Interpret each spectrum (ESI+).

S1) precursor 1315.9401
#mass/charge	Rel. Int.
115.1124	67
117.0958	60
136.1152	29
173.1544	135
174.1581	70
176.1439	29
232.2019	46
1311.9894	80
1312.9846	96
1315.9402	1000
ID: Small ions: 173.1544 C10H21O2+, 115.1124 C7H15O+. Eluted at 8.8 min.

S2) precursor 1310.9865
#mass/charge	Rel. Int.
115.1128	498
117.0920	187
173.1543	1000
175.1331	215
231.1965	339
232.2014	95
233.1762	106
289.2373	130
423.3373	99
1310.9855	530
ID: Small ions: 173.1543 C10H21O2+, 117.0920 C6H13O2+, 115.1128 C7H15O+. Eluted at 8.9 min.

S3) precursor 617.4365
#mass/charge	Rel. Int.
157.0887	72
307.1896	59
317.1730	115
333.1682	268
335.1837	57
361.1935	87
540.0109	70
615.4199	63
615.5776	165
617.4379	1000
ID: Unknown. Eluted at 8.9 min.

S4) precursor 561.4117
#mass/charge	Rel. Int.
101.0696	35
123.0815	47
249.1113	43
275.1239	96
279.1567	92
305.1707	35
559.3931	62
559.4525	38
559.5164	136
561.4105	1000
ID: Ion formula probably C32H58NaO6+. Another ion of the same compound would help confirm this. Eluted at 8.9 min.

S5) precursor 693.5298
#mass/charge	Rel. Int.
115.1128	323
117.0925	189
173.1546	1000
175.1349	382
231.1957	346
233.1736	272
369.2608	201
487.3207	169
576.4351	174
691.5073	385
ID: Small ions: 173.1546 C10H21O2+, 115.1128 C7H15O+. Eluted at 8.9 min.

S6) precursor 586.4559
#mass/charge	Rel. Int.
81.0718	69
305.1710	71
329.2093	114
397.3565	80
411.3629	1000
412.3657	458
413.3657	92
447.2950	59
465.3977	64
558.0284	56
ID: Ion formula probably C37H61O5+. What was isolated is the M+1 isotope of that ion. (p = 0.53). Eluted at 8.9 min.

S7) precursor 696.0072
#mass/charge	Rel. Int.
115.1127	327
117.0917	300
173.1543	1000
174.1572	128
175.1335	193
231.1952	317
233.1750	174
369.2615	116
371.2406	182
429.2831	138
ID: Small ions: 173.1543 C10H21O2+, 117.0917 C6H13O2+, 115.1127 C7H15O+. Eluted at 8.9 min.

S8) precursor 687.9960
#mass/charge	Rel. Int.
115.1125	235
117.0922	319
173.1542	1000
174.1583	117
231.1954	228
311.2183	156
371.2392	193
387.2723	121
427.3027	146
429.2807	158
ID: Small ions: 173.1542 C10H21O2+, 115.1125 C7H15O+. Eluted at 9.0 min.

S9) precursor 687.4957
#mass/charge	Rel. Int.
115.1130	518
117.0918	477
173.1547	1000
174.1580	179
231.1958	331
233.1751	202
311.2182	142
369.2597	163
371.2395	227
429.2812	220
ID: Small ions: 173.1547 C10H21O2+, 117.0918 C6H13O2+. Eluted at 9.0 min.

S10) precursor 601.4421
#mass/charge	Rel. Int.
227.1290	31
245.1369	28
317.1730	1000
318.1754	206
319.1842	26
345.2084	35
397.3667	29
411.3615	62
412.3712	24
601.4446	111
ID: Ion formula probably C37H61O6+. This scan alone may not settle the call. (p = 0.62). Eluted at 9.0 min.
Fragment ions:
- m/z 601.4446 C37H61O6+ (precursor)
- m/z 411.3615 C29H47O+
- m/z 317.1730 C19H25O4+

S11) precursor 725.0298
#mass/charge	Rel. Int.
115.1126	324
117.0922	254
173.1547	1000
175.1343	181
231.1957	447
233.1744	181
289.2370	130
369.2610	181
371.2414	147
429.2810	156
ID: Small ions: 173.1547 C10H21O2+, 115.1126 C7H15O+. Eluted at 9.1 min.

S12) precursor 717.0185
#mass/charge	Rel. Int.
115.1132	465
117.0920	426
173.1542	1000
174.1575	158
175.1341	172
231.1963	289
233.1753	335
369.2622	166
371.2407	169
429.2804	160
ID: Small ions: 173.1542 C10H21O2+, 117.0920 C6H13O2+. Eluted at 9.1 min.

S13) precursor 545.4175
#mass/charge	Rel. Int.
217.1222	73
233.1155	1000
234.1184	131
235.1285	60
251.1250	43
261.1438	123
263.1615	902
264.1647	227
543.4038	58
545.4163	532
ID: Ion formula probably C34H57O5+. This scan alone may not settle the call. Eluted at 9.1 min.

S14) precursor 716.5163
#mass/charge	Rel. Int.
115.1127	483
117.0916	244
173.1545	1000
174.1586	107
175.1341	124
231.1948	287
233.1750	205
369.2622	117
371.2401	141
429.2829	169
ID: Small ions: 173.1545 C10H21O2+, 117.0916 C6H13O2+, 115.1127 C7H15O+. Eluted at 9.2 min.

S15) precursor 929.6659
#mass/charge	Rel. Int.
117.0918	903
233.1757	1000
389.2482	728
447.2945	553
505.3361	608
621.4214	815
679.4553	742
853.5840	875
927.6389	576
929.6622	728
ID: Small ions: 117.0918 C6H13O2+. Eluted at 9.2 min.

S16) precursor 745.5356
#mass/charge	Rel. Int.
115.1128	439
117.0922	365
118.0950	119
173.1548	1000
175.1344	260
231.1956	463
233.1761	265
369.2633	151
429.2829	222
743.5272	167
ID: Small ions: 173.1548 C10H21O2+, 115.1128 C7H15O+. Eluted at 9.3 min.

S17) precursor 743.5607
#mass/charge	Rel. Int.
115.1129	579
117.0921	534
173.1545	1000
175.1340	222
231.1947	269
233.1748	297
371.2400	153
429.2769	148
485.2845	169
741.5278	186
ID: Small ions: 173.1545 C10H21O2+, 117.0921 C6H13O2+. Eluted at 9.3 min.

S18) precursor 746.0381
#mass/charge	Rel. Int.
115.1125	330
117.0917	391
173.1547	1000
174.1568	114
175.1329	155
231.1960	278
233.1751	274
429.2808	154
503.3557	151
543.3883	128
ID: Small ions: 173.1547 C10H21O2+, 117.0917 C6H13O2+, 115.1125 C7H15O+. Eluted at 9.3 min.

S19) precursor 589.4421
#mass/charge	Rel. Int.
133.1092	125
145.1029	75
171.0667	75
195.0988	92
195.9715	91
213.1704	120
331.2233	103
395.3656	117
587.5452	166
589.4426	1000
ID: Ion formula probably C36H61O6+. This scan alone may not settle the call. Eluted at 9.3 min.

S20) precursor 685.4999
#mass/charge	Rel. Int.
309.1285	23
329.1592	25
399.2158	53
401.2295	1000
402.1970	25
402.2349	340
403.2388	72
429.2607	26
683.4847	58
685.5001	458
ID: Ion formula probably C40H70NaO7+. (p = 0.64). Eluted at 9.4 min.
Fragment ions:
- m/z 685.5001 C40H70NaO7+ (precursor)
- m/z 401.2295 C22H34NaO5+
- m/z 399.2158 C22H32NaO5+

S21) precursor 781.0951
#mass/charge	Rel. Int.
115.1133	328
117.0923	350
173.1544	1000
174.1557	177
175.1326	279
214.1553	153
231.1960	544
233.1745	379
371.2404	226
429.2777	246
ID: Small ions: 173.1544 C10H21O2+. Eluted at 9.4 min.

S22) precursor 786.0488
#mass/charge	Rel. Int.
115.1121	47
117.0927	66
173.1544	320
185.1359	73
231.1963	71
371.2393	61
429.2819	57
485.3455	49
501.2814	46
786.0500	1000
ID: Small ions: 173.1544 C10H21O2+, 115.1121 C7H15O+. Eluted at 9.4 min.

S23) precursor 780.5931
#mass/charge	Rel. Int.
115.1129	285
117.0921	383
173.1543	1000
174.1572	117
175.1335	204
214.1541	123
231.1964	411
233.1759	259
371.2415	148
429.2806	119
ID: Small ions: 173.1543 C10H21O2+. Eluted at 9.4 min.

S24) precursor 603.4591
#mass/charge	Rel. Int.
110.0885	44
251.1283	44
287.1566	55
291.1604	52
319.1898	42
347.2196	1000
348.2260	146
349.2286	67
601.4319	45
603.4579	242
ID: Ion formula probably C37H63O6+. This scan alone may not settle the call. (p = 0.76). Eluted at 9.5 min.
Fragment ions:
- m/z 603.4579 C37H63O6+ (precursor)
- m/z 347.2196 C21H31O4+
- m/z 319.1898 C19H27O4+
- m/z 291.1604 C17H23O4+
- m/z 251.1283 C14H19O4+

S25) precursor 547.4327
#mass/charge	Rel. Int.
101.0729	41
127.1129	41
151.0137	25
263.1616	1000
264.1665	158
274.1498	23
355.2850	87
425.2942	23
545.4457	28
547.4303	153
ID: Ion formula probably C32H60NaO5+. (p = 0.67). Eluted at 9.5 min.
Fragment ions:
- m/z 547.4303 C32H60NaO5+ (precursor)
- m/z 355.2850 C21H39O4+
- m/z 263.1616 C14H24NaO3+

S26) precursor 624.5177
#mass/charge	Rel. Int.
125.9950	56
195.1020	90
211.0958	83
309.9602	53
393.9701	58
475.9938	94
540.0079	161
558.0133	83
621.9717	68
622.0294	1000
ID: Ion formula probably C37H70NO6+. This scan alone may not settle the call. Some main peaks are unassigned, so the spectrum may be mixed. Eluted at 9.5 min.

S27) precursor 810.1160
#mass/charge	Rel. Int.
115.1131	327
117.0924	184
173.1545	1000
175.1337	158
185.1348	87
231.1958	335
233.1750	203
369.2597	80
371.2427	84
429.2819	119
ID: Small ions: 173.1545 C10H21O2+. Eluted at 9.6 min.

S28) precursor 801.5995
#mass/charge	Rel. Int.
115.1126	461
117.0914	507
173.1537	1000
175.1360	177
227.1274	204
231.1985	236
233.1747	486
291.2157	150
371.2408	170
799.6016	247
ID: Small ions: 117.0914 C6H13O2+, 115.1126 C7H15O+. Eluted at 9.6 min.

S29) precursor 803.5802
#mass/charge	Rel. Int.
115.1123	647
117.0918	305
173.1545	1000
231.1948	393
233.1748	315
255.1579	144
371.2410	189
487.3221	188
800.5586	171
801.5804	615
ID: Small ions: 173.1545 C10H21O2+, 117.0918 C6H13O2+, 115.1123 C7H15O+. Eluted at 9.6 min.

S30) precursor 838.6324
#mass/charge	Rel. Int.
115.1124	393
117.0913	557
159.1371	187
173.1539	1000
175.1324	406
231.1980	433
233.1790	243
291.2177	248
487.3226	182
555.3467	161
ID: Ion formula probably C48H89NO8P+. (p = 0.55). Eluted at 9.7 min.
Fragment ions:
- m/z 555.3467 C30H52O7P+
- m/z 291.2177 C15H31O5+
- m/z 233.1790 C15H23NO+•
- m/z 231.1980 C16H25N+•
- m/z 175.1324 C9H19O3+
- m/z 173.1539 C10H21O2+
- m/z 159.1371 C9H19O2+
- m/z 117.0913 C6H13O2+
- m/z 115.1124 C7H15O+

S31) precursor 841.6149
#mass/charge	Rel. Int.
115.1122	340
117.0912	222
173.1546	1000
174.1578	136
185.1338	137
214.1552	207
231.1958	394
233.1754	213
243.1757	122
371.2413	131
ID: Small ions: 173.1546 C10H21O2+, 115.1122 C7H15O+. Eluted at 9.9 min.

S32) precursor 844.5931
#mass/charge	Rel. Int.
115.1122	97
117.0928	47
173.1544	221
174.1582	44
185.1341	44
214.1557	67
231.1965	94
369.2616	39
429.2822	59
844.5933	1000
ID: Small ions: 173.1544 C10H21O2+, 115.1122 C7H15O+. Eluted at 9.9 min.

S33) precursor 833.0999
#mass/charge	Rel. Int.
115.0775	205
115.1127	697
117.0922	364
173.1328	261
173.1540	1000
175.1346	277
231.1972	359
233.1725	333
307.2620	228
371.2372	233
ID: Small ions: 173.1328 C13H17+, 115.1127 C7H15O+. Eluted at 9.9 min.

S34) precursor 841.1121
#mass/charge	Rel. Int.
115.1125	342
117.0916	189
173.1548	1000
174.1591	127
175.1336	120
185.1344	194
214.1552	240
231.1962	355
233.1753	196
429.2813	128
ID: Small ions: 173.1548 C10H21O2+, 117.0916 C6H13O2+, 115.1125 C7H15O+. Eluted at 9.9 min.

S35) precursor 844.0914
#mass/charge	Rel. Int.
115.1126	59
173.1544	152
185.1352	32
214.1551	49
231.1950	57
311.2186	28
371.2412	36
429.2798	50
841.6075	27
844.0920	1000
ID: Small ions: 173.1544 C10H21O2+, 115.1126 C7H15O+. Eluted at 9.9 min.

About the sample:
Organism: Homo sapiens
Instrument: maXis
Study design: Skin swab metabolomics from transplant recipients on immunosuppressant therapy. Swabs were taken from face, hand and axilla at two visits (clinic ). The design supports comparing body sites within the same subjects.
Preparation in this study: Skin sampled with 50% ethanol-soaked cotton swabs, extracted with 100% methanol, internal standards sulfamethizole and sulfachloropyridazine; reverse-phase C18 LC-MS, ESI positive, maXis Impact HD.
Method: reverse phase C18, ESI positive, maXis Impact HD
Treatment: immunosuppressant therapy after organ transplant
Extract: methanol 100%
Clinical group: transplant recipients, chronic illness
Material: face skin swab
Side: Right
Time: clinic visit
Title: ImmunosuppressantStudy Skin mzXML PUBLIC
